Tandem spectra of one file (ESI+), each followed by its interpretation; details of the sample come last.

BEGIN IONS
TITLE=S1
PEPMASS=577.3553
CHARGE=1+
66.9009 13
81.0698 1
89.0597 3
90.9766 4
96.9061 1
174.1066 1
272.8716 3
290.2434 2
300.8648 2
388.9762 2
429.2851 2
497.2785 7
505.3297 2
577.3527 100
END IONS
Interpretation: Fragments with one fitting formula: 89.0597 C4H9O2+, 81.0698 C6H9+. Possible markers: 89.0597 (polyethylene glycol unit). Elutes at 49.4 min.

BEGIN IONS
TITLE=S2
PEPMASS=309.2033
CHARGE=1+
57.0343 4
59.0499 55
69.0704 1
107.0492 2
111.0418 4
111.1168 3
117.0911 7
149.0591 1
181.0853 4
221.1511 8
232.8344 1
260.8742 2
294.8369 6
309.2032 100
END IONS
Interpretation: Tentatively 2,2,4-Trimethyl-1,3-pentadienol diisobutyrate, CC(C)C(=O)OCC(C)(C)C(OC(=O)C(C)C)C(C)C or a related isomer (C16H30O4, [M+Na]+). Elutes at 49.4 min.
Annotated peaks: m/z 57.0343 C3H5O+; m/z 59.0499 C3H7O+; m/z 107.0492 C7H7O+; m/z 111.0418 C4H8NaO2+; m/z 111.1168 C8H15+; m/z 117.0911 C6H13O2+; m/z 221.1511 C12H22NaO2+ loss of C4H8O2; m/z 309.2032 precursor
Candidates for C16H30O4 [M+Na]+, with the chance of each: 2,2,4-Trimethyl-1,3-pentadienol diisobutyrate, CC(C)C(=O)OCC(C)(C)C(OC(=O)C(C)C)C(C)C (30%); other (70%)

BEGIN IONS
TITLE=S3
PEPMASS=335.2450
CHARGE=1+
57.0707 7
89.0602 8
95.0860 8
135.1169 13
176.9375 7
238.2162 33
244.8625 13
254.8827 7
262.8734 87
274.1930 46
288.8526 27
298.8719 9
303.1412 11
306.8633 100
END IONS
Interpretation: Fragments with one fitting formula: 135.1169 C10H15+, 95.0860 C7H11+, 89.0602 C4H9O2+. Elutes at 49.3 min.

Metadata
Organism: Bathymodiolus childressi
Mass spectrometer: Q Exactive
Preparation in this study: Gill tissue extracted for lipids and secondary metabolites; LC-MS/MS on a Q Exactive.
Run details: material: gill tissue
Title: Bathymodiolus comp
